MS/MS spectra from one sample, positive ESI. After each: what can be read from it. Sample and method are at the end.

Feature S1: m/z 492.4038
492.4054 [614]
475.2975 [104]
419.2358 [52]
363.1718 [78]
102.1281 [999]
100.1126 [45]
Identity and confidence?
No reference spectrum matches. Formula candidates: C30H54NO4+ (score 0.34, explains 46%). By mass alone: 102.1281 C6H16N+. Eluted at 7.5 min.

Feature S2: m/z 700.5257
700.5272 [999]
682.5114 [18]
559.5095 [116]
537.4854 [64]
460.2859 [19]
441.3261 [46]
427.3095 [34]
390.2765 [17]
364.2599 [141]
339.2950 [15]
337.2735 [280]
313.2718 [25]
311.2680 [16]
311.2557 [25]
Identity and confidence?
Peaks explained: 364.2599 C18H39NO4P+, 337.2735 C21H37O3+. Tentatively the lipid PE O-34:3 (C39H74NO7P, [M+H]+). Eluted at 6.6 min.

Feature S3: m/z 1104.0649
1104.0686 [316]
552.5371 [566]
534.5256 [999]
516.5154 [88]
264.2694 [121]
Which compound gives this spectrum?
Tentative composition C70H139N2O6+. Some main peaks are unassigned, so the spectrum may be mixed. Eluted at 7.1 min.

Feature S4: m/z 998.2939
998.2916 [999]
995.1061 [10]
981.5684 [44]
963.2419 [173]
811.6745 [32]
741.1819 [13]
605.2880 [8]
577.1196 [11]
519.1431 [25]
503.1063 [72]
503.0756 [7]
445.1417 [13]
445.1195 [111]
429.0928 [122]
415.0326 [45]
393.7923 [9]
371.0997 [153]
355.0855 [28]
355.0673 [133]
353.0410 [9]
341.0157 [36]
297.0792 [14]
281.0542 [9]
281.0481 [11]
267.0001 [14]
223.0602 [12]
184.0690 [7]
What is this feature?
Reads as siloxane background ion. Eluted at 7.3 min.

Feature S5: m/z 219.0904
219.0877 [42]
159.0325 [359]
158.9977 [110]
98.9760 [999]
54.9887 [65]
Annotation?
Reads as metal adduct ion. Eluted at 7.6 min.

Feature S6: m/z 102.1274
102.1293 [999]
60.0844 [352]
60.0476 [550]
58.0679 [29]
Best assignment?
Tentative composition C6H16N+. Eluted at 7.5 min.

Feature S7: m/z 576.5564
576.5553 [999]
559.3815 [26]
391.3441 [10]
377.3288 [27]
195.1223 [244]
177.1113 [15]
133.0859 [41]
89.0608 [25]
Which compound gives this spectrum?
Assigned ions: 391.3441 C22H47O5+, 377.3288 C21H45O5+, 195.1223 C8H19O5+. C34H74NO5+; most likely C34H70O5 as [M+NH4]+. No structure assigned. Eluted at 7.5 min.
Structure candidates for C34H70O5 [M+NH4]+, most likely first: 0.17 CCCCCCCCCCCCCCCCCCCCCCCCCCOCCOCCOCCOCCO (in silico); 0.07 CCCCCCCCCCCCCOCCOCCOCCOCCOCCCCCCCCCCCCC; 0.76 something else

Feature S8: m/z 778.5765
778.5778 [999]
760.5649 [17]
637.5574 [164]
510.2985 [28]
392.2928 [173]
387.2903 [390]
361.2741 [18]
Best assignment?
Fragment formulas: 510.2985 C27H45NO6P+, 387.2903 C25H39O3+, 361.2741 C23H37O3+. Tentatively the lipid PE O-40:6 (C45H80NO7P, [M+H]+). Eluted at 7.3 min.

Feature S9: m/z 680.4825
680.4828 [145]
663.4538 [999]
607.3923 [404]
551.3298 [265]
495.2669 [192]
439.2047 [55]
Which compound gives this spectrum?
Peaks explained: 663.4538 C42H64O4P+, 607.3923 C38H56O4P+. Likely Tris(2,4-di-tert-butylphenyl)phosphate, CC(C)(C)c1ccc(OP(=O)(Oc2ccc(C(C)(C)C)cc2C(C)(C)C)Oc2ccc(C(C)(C)C)cc2C(C)(C)C)c(C(C)(C)C)c1 (C42H63O4P, [M+NH4]+). Class: Organic phosphoric acids and derivatives. Eluted at 7.6 min.
Structure candidates for C42H63O4P [M+NH4]+, most likely first: 0.73 Tris(2,4-di-tert-butylphenyl)phosphate, CC(C)(C)c1ccc(OP(=O)(Oc2ccc(C(C)(C)C)cc2C(C)(C)C)Oc2ccc(C(C)(C)C)cc2C(C)(C)C)c(C(C)(C)C)c1; 0.04 tris(3,5-ditert-butylphenyl) phosphate, CC(C)(C)c1cc(OP(=O)(Oc2cc(C(C)(C)C)cc(C(C)(C)C)c2)Oc2cc(C(C)(C)C)cc(C(C)(C)C)c2)cc(C(C)(C)C)c1; 0.23 something else

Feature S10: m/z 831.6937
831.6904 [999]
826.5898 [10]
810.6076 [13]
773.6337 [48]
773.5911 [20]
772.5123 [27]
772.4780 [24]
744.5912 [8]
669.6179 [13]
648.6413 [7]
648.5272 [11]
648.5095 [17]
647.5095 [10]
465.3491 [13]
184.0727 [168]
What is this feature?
Tentatively the lipid SM 42:1;O3 (C47H95N2O7P, [M+H]+). This scan alone may not settle the call. Eluted at 7.6 min.

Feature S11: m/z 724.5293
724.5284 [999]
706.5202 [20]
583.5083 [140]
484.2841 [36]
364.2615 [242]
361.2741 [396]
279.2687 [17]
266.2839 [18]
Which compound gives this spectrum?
Fragments: 583.5083 C39H67O3+, 361.2741 C23H37O3+. Tentatively the lipid PE O-36:5 (C41H74NO7P, [M+H]+). Eluted at 6.7 min.

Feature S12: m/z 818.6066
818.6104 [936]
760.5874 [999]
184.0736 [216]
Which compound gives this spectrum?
Tentative composition C48H85NO7P+. This ion alone may not settle the call. Eluted at 6.7 min.

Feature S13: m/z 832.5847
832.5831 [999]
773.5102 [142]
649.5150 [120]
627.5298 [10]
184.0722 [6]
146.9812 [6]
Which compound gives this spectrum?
Assigned ions: 773.5102 C43H75NaO8P+, 146.9812 C2H5NaO4P+. C46H84NNaO8P+; most likely C46H84NO8P as [M+Na]+. No structure assigned. Class: Glycerophospholipids. Eluted at 6.9 min.

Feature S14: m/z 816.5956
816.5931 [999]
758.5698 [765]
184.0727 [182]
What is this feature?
The ion is C48H83NO7P+. This scan alone may not settle the call. Eluted at 6.6 min.

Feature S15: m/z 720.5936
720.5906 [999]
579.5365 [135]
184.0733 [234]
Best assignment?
Peaks explained: 579.5365 C37H71O4+, 184.0733 C5H15NO4P+. Probably PC O-32:0, C40H82NO7P, as [M+H]+. Eluted at 7.1 min.

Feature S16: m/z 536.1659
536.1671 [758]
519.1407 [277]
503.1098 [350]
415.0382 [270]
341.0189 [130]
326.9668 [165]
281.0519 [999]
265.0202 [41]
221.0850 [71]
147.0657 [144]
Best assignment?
Reads as siloxane background ion. Eluted at 6.9 min.

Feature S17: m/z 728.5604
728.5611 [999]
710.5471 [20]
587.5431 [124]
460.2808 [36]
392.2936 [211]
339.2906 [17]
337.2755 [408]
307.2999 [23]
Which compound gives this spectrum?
Main product ions: 587.5431 C39H71O3+, 337.2755 C21H37O3+. Tentatively the lipid PE O-36:3 (C41H78NO7P, [M+H]+). Eluted at 7.3 min.

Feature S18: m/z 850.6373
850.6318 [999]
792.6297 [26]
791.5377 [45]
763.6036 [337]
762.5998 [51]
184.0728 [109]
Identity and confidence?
C49H89NO8P+; most likely C49H88NO8P as [M+H]+. No structure assigned. Eluted at 7.3 min.

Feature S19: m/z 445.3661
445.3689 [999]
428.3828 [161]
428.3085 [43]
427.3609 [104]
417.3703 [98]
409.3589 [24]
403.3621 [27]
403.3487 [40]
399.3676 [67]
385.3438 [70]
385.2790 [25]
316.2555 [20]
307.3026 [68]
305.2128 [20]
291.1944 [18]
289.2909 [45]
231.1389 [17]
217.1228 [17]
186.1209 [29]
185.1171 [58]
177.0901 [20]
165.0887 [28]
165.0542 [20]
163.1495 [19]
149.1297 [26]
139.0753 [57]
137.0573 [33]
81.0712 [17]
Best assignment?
Tentative composition C29H49O3+. This scan alone may not settle the call. Eluted at 6.6 min.

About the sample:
Sample origin: Rattus norvegicus
Method: RP LC-QTOF
Sex: Male
Treatment: untrained control
Strain: high capacity runner (HCR)
Time: 14 week of age
Material: plasma
Title: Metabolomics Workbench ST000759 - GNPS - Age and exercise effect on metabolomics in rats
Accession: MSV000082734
